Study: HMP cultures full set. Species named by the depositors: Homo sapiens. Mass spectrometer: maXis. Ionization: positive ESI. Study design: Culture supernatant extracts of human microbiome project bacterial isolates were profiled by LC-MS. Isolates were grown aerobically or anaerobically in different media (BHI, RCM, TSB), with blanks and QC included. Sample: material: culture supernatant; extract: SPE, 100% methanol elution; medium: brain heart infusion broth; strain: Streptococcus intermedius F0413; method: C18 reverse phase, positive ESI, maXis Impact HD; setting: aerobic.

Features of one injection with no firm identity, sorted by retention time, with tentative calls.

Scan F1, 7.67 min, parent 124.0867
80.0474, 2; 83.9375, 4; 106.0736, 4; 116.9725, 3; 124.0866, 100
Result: Likely formula C6H9N3 ([M+H]+, ion C6H10N3+).

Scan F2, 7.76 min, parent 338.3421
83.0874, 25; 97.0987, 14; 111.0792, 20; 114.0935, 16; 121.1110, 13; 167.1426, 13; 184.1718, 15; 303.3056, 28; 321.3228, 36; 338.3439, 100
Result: Precursor loses H2O + NH3 to 303.3056.

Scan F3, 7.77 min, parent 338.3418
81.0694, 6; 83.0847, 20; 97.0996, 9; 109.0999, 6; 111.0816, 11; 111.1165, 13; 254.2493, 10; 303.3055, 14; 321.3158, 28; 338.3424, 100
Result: Probably FA 22:1 amide, C22H43NO, as [M+H]+.

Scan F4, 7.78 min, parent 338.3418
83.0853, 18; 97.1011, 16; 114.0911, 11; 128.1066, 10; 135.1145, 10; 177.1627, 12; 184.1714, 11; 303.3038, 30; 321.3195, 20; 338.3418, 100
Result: Probably FA 22:1 amide, C22H43NO, as [M+H]+. (p = 0.89).
Annotated peaks: 83.0853 C6H11+; 97.1011 C7H13+; 114.0911 C6H12NO+; 128.1066 C7H14NO+; 177.1627 C13H21+; 303.3038 C22H39+ (loss of H2O + NH3); 338.3418 precursor

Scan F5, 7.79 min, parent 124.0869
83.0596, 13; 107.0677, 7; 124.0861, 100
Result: Ion formula C6H10N3+; adduct and structure open. A better scan would help confirm this. (p = 0.98).
Annotated peaks: 83.0596 C4H7N2+ (loss of C2H3N); 124.0861 precursor

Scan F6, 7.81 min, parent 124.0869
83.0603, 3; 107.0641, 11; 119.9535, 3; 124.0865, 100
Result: Likely formula C6H9N3 ([M+H]+, ion C6H10N3+).

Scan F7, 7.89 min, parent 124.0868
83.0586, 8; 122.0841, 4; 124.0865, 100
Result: Ion formula C6H10N3+; adduct and structure open. A better scan would help confirm this.

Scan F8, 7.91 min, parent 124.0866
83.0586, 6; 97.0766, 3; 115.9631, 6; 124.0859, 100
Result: Tentative composition C6H10N3+. A better scan would help confirm this.

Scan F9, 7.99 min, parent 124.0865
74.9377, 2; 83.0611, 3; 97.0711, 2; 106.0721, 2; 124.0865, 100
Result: Ion formula C6H10N3+; adduct and structure open.

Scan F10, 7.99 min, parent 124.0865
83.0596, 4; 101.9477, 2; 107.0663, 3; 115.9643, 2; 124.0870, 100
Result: Tentative composition C6H10N3+.

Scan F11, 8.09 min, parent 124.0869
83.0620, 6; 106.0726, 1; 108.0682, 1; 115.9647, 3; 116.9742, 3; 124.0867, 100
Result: Ion formula C6H10N3+; adduct and structure open. A better scan would help confirm this.

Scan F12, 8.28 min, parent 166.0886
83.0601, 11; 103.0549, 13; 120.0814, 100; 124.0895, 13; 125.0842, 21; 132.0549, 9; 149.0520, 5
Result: By mass alone: 103.0549 C8H7+.

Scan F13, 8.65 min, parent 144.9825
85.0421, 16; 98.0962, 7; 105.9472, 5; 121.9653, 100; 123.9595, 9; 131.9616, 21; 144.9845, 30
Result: Likely inorganic or metal-containing ion. (p = 0.80)

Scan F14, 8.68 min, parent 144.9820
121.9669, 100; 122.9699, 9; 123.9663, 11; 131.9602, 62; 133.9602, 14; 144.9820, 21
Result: Likely inorganic or metal-containing ion. (p = 0.80)

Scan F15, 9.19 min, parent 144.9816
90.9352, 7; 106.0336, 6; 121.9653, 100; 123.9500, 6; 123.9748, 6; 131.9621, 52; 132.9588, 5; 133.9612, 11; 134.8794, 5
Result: Likely inorganic or metal-containing ion. (p = 0.80)

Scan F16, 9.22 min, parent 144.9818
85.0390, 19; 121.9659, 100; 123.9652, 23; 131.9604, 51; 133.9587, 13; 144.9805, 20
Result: Likely inorganic or metal-containing ion. (p = 0.80)

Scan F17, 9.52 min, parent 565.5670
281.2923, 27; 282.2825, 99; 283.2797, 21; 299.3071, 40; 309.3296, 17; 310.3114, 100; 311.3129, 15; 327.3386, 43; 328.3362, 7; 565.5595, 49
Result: Likely N-[2-(hexadecanoylamino)ethyl]octadecanamide, CCCCCCCCCCCCCCCCCC(=O)NCCNC(=O)CCCCCCCCCCCCCCC or a close isomer (C36H72N2O2, [M+H]+). A better scan would help confirm this. (p = 0.74).
Annotated peaks: 281.2923 C18H37N2+; 299.3071 C18H39N2O+; 310.3114 C20H40NO+; 327.3386 C20H43N2O+; 565.5595 precursor
Structure candidates for C36H72N2O2 [M+H]+, most likely first: N-[2-(hexadecanoylamino)ethyl]octadecanamide, CCCCCCCCCCCCCCCCCC(=O)NCCNC(=O)CCCCCCCCCCCCCCC 0.74; something else 0.26

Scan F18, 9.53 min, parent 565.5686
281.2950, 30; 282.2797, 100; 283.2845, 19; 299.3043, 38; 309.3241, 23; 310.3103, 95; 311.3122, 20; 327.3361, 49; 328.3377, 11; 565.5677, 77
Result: Likely N-[2-(hexadecanoylamino)ethyl]octadecanamide, CCCCCCCCCCCCCCCCCC(=O)NCCNC(=O)CCCCCCCCCCCCCCC or a close isomer (C36H72N2O2, [M+H]+). (p = 0.72).
Annotated peaks: 281.2950 C18H37N2+; 282.2797 C18H36NO+; 299.3043 C18H39N2O+; 309.3241 C20H41N2+; 310.3103 C20H40NO+; 327.3361 C20H43N2O+; 565.5677 precursor
Structure candidates for C36H72N2O2 [M+H]+, most likely first: N-[2-(hexadecanoylamino)ethyl]octadecanamide, CCCCCCCCCCCCCCCCCC(=O)NCCNC(=O)CCCCCCCCCCCCCCC 0.72; something else 0.28

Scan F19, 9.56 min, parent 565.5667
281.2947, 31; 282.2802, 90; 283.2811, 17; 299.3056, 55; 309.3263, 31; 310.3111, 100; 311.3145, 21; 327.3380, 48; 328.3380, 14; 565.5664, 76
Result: Likely N-[2-(hexadecanoylamino)ethyl]octadecanamide, CCCCCCCCCCCCCCCCCC(=O)NCCNC(=O)CCCCCCCCCCCCCCC or a close isomer (C36H72N2O2, [M+H]+). (p = 0.73).
Annotated peaks: 281.2947 C18H37N2+; 282.2802 C18H36NO+; 299.3056 C18H39N2O+; 309.3263 C20H41N2+; 310.3111 C20H40NO+; 327.3380 C20H43N2O+; 565.5664 precursor
Structure candidates for C36H72N2O2 [M+H]+, most likely first: N-[2-(hexadecanoylamino)ethyl]octadecanamide, CCCCCCCCCCCCCCCCCC(=O)NCCNC(=O)CCCCCCCCCCCCCCC 0.73; something else 0.27

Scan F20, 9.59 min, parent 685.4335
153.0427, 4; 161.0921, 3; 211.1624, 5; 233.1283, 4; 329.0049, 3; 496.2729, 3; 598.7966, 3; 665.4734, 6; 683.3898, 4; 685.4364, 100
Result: Tentative composition C42H63NaO4P+. A better scan would help confirm this.

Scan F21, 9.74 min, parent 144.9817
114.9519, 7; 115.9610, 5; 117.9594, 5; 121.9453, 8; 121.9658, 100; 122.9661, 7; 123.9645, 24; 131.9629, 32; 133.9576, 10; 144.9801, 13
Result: Likely inorganic or metal-containing ion. (p = 0.80)

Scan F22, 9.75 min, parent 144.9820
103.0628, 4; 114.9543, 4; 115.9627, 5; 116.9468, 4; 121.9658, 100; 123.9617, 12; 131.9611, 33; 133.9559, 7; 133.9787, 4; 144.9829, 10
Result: Likely inorganic or metal-containing ion. (p = 0.80)

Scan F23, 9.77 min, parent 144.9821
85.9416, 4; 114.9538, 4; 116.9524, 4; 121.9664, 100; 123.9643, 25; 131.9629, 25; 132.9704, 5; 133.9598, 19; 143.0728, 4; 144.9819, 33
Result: Likely inorganic or metal-containing ion. (p = 0.80)

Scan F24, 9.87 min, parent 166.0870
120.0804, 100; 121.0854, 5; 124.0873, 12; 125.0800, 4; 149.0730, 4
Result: [M+H]+ of C9H11NO2, probably Phenylalanine, NC(Cc1ccccc1)C(=O)O. A better scan would help confirm this. (p = 0.75).
Structure candidates for C9H11NO2 [M+H]+, most likely first: Phenylalanine, NC(Cc1ccccc1)C(=O)O 0.75; something else 0.25

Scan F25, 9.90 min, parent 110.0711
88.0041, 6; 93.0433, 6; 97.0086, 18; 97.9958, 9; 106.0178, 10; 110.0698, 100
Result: Likely formula C5H7N3 ([M+H]+, ion C5H8N3+).

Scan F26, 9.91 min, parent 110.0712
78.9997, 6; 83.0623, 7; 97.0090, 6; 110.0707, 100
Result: Tentative composition C5H8N3+. A better scan would help confirm this.

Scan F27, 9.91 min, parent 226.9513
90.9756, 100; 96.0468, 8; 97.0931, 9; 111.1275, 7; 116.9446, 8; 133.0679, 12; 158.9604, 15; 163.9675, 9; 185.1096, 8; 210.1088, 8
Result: Probably not a sample metabolite as such: salt cluster ion, C3H3O6Na4+. A better scan would help confirm this. (p = 0.95)

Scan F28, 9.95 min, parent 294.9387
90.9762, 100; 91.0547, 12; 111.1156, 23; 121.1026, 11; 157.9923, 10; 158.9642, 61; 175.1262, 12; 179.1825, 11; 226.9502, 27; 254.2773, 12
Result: By mass alone: 91.0547 C7H7+.

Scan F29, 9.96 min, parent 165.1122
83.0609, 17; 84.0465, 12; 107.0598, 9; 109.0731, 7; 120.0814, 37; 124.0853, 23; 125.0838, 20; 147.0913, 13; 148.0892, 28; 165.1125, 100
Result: Tentative composition C8H13N4+. A better scan would help confirm this.

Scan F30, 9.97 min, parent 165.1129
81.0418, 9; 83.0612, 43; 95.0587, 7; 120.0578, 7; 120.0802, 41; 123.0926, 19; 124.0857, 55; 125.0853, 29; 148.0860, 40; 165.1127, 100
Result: Ion formula C8H13N4+; adduct and structure open. A better scan would help confirm this.

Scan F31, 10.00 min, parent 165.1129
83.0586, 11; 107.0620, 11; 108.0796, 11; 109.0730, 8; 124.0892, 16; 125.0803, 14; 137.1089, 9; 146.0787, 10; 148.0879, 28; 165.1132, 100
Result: Tentative composition C8H13N4+.
